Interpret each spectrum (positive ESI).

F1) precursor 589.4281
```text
    81.0705: 3 (C6H9+)
    83.0861: 1 (C6H11+)
    89.0602: 1 (C4H9O2+)
    95.0860: 2 (C7H11+)
    101.0602: 1 (C5H9O2+)
    107.0858: 1 (C8H11+)
    109.1028: 1
    110.0717: 1
    111.0443: 1 (C6H7O2+)
    133.0858: 1 (C6H13O3+)
    185.0835: 1
    313.2733: 2 (C19H37O3+)
    317.1655: 1
    411.3618: 13
    427.3032: 1 (C22H44NaO6+)
    441.3199: 1 (C23H46NaO6+)
    555.3868: 1
    589.4284: 100 (C30H62NaO9+ precursor)
```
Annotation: [M+Na]+ of C30H62O9; a weak lead is CCCCCCCCOCCOCCOCCOCCOCCOCCOCCOCCOCCCCCC or something close to it. Class: Organooxygen compounds. Another ion of the same compound would help confirm this. RT 5.8 min.

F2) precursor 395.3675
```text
    81.0705: 60 (C6H9+)
    83.0861: 21 (C6H11+)
    85.1018: 25 (C6H13+)
    89.0602: 40
    95.0860: 44 (C7H11+)
    97.1015: 24 (C7H13+)
    105.0703: 20 (C8H9+)
    107.0859: 22 (C8H11+)
    109.1016: 27 (C8H13+)
    121.1014: 19
    123.1170: 19 (C9H15+)
    133.1012: 42 (C10H13+)
    145.1012: 58 (C11H13+)
    147.1168: 32 (C11H15+)
    159.1167: 55 (C12H15+)
    173.1350: 19
    195.1226: 26
    395.3674: 100 (C29H47+ precursor)
```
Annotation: Likely formula C29H50O2 ([M+H-2H2O]+, ion C29H47+). Class: Steroids and steroid derivatives. RT 5.8 min.

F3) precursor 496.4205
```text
    83.0861: 4
    85.1017: 16 (C6H13+)
    87.0446: 3
    89.0602: 100
    90.0635: 5
    97.1016: 4 (C7H13+)
    111.1171: 3
    117.0913: 3
    133.0860: 53
    134.0893: 4
    177.1121: 17
    195.1227: 3
    239.1486: 3
    283.1749: 16 (C12H27O7+)
    284.1783: 3
    285.2787: 6
    479.3940: 16 (C26H55O7+ (NH3 lost))
    480.3972: 6
```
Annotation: Likely formula C26H54O7 ([M+NH4]+, ion C26H58NO7+). RT 5.8 min.
Candidates for C26H54O7 [M+NH4]+, with the chance of each: 3,6,9,12,15,18-Hexaoxadotriacontan-1-ol, CCCCCCCCCCCCCCOCCOCCOCCOCCOCCOCCO 0.30; CCCCCCCCCCCCC(C)OCCOCCOCCOCCOCCOCCO (in silico) 0.07; other 0.63

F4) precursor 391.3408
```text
    83.0860: 2
    85.1017: 17 (C6H13+)
    87.0446: 6 (C4H7O2+)
    89.0602: 100
    90.0635: 4
    97.1016: 3
    107.0706: 7 (C4H11O3+)
    133.0860: 36
    134.0892: 3
    149.0233: 48
    150.0267: 5
    151.0964: 8 (C6H15O4+)
    167.0339: 5
    177.1121: 7
    195.1227: 23 (C8H19O5+)
    196.1261: 3
    391.3414: 5 (C22H47O5+ precursor)
```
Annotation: Likely 2-[2-[2-(2-tetradecoxyethoxy)ethoxy]ethoxy]ethanol, CCCCCCCCCCCCCCOCCOCCOCCOCCO or a close isomer (C22H46O5, [M+H]+). Class: Organooxygen compounds. RT 5.8 min.
Candidates for C22H46O5 [M+H]+, with the chance of each: 2-[2-[2-(2-tetradecoxyethoxy)ethoxy]ethoxy]ethanol, CCCCCCCCCCCCCCOCCOCCOCCOCCO 0.70; other 0.30

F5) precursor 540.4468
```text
    83.0862: 4
    85.1018: 17 (C6H13+)
    87.0445: 4
    89.0603: 100
    90.0635: 4
    97.1017: 6 (C7H13+)
    111.1173: 3
    117.0912: 4 (C6H13O2+)
    133.0860: 58
    134.0894: 4
    177.1122: 17
    221.1383: 3
    283.1742: 2
    285.2788: 5 (C18H37O2+)
    327.2012: 9 (C14H31O8+)
    329.3056: 3
    523.4205: 12 (C28H59O8+ (NH3 lost))
    524.4234: 5
```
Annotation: [M+NH4]+ of C28H58O8; a weak lead is CCCCCCCCCCCCCCOCCOCCOCCOCCOCCOCCOCCO or something close to it. Class: Organooxygen compounds. RT 5.8 min.
Candidates for C28H58O8 [M+NH4]+, with the chance of each: CCCCCCCCCCCCCCOCCOCCOCCOCCOCCOCCOCCO 0.53; other 0.47

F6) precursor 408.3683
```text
    83.0861: 3
    85.1018: 15 (C6H13+)
    89.0603: 100
    90.0636: 5
    97.1016: 3
    107.0706: 6 (C4H11O3+)
    133.0860: 44
    134.0893: 3
    151.0965: 7 (C6H15O4+)
    177.1121: 11
    195.1227: 44 (C8H19O5+)
    196.1261: 4
    285.2790: 3
    391.3416: 32 (C22H47O5+ (NH3 lost))
    392.3448: 11
```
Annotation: [M+NH4]+ of C22H46O5; a weak lead is 2-[2-[2-(2-tetradecoxyethoxy)ethoxy]ethoxy]ethanol, CCCCCCCCCCCCCCOCCOCCOCCOCCO or something close to it. Class: Organooxygen compounds. RT 5.8 min.
Candidates for C22H46O5 [M+NH4]+, with the chance of each: 2-[2-[2-(2-tetradecoxyethoxy)ethoxy]ethoxy]ethanol, CCCCCCCCCCCCCCOCCOCCOCCOCCO 0.69; other 0.31

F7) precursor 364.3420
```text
    83.0862: 3
    85.1018: 15 (C6H13+)
    89.0603: 100
    90.0636: 5
    97.1017: 2
    107.0707: 7 (C4H11O3+)
    133.0861: 28
    134.0895: 2
    151.0965: 76 (C6H15O4+)
    152.0999: 6
    347.3155: 17 (C20H43O4+ (NH3 lost))
    348.3191: 5
```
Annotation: [M+NH4]+ of C20H42O4; a weak lead is 2-[2-(2-tetradecoxyethoxy)ethoxy]ethanol, CCCCCCCCCCCCCCOCCOCCOCCO or something close to it. Class: Organooxygen compounds. RT 5.8 min.
Candidates for C20H42O4 [M+NH4]+, with the chance of each: 2-[2-(2-tetradecoxyethoxy)ethoxy]ethanol, CCCCCCCCCCCCCCOCCOCCOCCO 0.61; other 0.39

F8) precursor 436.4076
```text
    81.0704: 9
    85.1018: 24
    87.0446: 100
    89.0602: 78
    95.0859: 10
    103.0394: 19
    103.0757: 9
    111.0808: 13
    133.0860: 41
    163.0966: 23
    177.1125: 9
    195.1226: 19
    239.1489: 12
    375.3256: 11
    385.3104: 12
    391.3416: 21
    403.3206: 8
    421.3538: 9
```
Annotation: Low-mass fragments fit 133.0860 C6H13O3+, 111.0808 C7H11O+, 103.0757 C5H11O2+, 103.0394 C4H7O3+, 95.0859 C7H11+, 89.0602 C4H9O2+, 87.0446 C4H7O2+, 85.1018 C6H13+, 81.0704 C6H9+. Commonly read as 133.0860 (polyethylene glycol unit), 89.0602 (polyethylene glycol unit), though other structures fit. RT 5.8 min.

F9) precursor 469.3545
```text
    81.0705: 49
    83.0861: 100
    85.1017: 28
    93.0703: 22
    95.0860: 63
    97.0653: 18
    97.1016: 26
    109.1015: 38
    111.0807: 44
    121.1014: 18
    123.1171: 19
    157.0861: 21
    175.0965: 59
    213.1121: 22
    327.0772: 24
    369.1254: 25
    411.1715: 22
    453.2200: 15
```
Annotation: Low-mass fragments fit 157.0861 C8H13O3+, 123.1171 C9H15+, 111.0807 C7H11O+, 109.1015 C8H13+, 97.1016 C7H13+, 97.0653 C6H9O+, 95.0860 C7H11+, 93.0703 C7H9+, 85.1017 C6H13+, 83.0861 C6H11+, 81.0705 C6H9+. Formula candidates: C27H49O6+, score 0.29. RT 5.8 min.

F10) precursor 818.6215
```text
    83.0861: 5 (C6H11+)
    85.0766: 3
    85.1018: 16 (C6H13+)
    87.0446: 14 (C4H7O2+)
    89.0603: 100 (C4H9O2+)
    90.0635: 4
    97.1016: 7 (C7H13+)
    111.1172: 3
    117.0912: 12 (C6H13O2+)
    131.0704: 4 (C6H11O3+)
    133.0860: 53 (C6H13O3+)
    134.0892: 4
    175.0969: 3
    177.1122: 17 (C8H17O4+)
    221.1379: 3
    299.2941: 4
    343.3203: 3
    447.3473: 4 (C28H47O4+)
```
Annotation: Likely formula C41H84O14 ([M+NH4]+, ion C41H88NO14+). RT 5.8 min.
Candidates for C41H84O14 [M+NH4]+, with the chance of each: CCCCCCCCCCCCCCCOCCOCCOCCOCCOCCOCCOCCOCCOCCOCCOCCOCCOCCO 0.50; other 0.50

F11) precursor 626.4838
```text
    81.0705: 3
    85.0767: 3
    85.1017: 2
    87.0447: 2
    89.0602: 15 (C4H9O2+)
    95.0859: 3
    109.1016: 2
    133.0860: 10 (C6H13O3+)
    177.1123: 3
    283.2332: 4
    283.2631: 100 (C18H35O2+)
    284.2663: 22
```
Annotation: Best ion formula, uncertain: C32H68NO10+. RT 5.8 min.
Candidates for C32H64O10 [M+NH4]+, with the chance of each: CCCCCCCCCCCCCCCC(=O)OCCOCCOCCOCCOCCOCCOCCOCCO 0.49; other 0.51

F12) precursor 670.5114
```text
    81.0705: 4 (C6H9+)
    83.0861: 3
    85.0765: 4
    85.1017: 5 (C6H13+)
    87.0446: 7 (C4H7O2+)
    89.0602: 27 (C4H9O2+)
    95.0860: 6 (C7H11+)
    97.1017: 3
    107.0859: 3
    109.1015: 5 (C8H13+)
    125.0966: 2
    131.1068: 4
    133.0860: 16 (C6H13O3+)
    177.1121: 4
    283.2201: 3
    283.2330: 4
    283.2630: 100 (C18H35O2+)
    284.2664: 21
```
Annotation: [M+NH4]+ of C34H68O11; a weak lead is CCCCCCCCCCCCCCCC(=O)OCCOCCOCCOCCOCCOCCOCCOCCOCCO or something close to it. A better scan would help confirm this. RT 5.8 min.
Candidates for C34H68O11 [M+NH4]+, with the chance of each: CCCCCCCCCCCCCCCC(=O)OCCOCCOCCOCCOCCOCCOCCOCCOCCO 0.31; other 0.69

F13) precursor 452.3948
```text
    81.0705: 10 (C6H9+)
    85.1017: 20 (C6H13+)
    89.0602: 100
    95.0860: 14 (C7H11+)
    97.1016: 9 (C7H13+)
    133.0860: 56
    177.1120: 12
    239.1488: 24 (C10H23O6+)
    283.2628: 12
    284.2665: 30
    285.2761: 11
    327.0777: 76
    328.0813: 17
    369.1249: 49
    370.1281: 12
    411.1717: 31
    412.1745: 9
    435.3694: 21 (C24H51O6+ (NH3 lost))
```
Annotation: Best ion formula, uncertain: C24H54NO6+. RT 5.8 min.
Candidates for C24H50O6 [M+NH4]+, with the chance of each: CCCCCCCCCCCCCCOCCOCCOCCOCCOCCO 0.38; other 0.62

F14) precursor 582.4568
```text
    81.0705: 3
    85.0766: 5
    85.1018: 4
    87.0446: 5 (C4H7O2+)
    89.0602: 22 (C4H9O2+)
    95.0860: 3
    97.1017: 2
    133.0860: 14 (C6H13O3+)
    177.1122: 4 (C8H17O4+)
    283.2200: 3
    283.2335: 5
    283.2630: 100 (C18H35O2+)
    284.2663: 22
```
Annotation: [M+NH4]+ of C30H60O9; a weak lead is CCCCCCCCCCCCCCCC(=O)OCCOCCOCCOCCOCCOCCOCCO or something close to it. RT 5.8 min.
Candidates for C30H60O9 [M+NH4]+, with the chance of each: CCCCCCCCCCCCCCCC(=O)OCCOCCOCCOCCOCCOCCOCCO 0.70; other 0.30

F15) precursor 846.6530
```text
    81.0713: 9
    85.1026: 10
    87.0446: 23 (C4H7O2+)
    89.0602: 32 (C4H9O2+)
    95.0871: 12
    97.1016: 12 (C7H13+)
    101.0976: 12
    115.0760: 13 (C6H11O2+)
    115.1120: 65 (C7H15O+)
    117.0912: 52 (C6H13O2+)
    131.1068: 21 (C7H15O2+)
    133.0859: 21 (C6H13O3+)
    173.1535: 100 (C10H21O2+)
    174.1595: 10
    175.1355: 12 (C12H17N+•)
    231.1951: 10 (C13H27O3+)
    283.2680: 10
    447.3461: 14 (C28H47O4+)
```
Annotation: Likely formula C43H88O14 ([M+NH4]+, ion C43H92NO14+). Class: Organooxygen compounds. RT 5.9 min.
Candidates for C43H88O14 [M+NH4]+, with the chance of each: CCCCOC(C)COC(C)COC(C)COC(C)COC(C)COC(C)COC(C)COC(C)COC(C)COC(C)COC(C)COC(C)COC(C)CO 0.05; CCCCOCC(C)OCC(C)OCC(C)OCC(C)OCC(C)OCC(C)OCC(C)OCC(C)OCC(C)OCC(C)OCC(C)OCC(C)OCC(C)O (in silico) 0.04; CCCCOCCCOCCCOCCCOCCCOCCCOCCCOCCCOCCCOCCCOCCCOCCCOCCCOCCCO 0.03; other 0.88

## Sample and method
Source given for the study: environmental samples
Acquired on: Q-Exactive
Preparation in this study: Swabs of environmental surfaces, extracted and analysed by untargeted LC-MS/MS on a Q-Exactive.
Material: environmental swab
Setting: human habitat
Data set: MS Human Habitat Group 2
Tags: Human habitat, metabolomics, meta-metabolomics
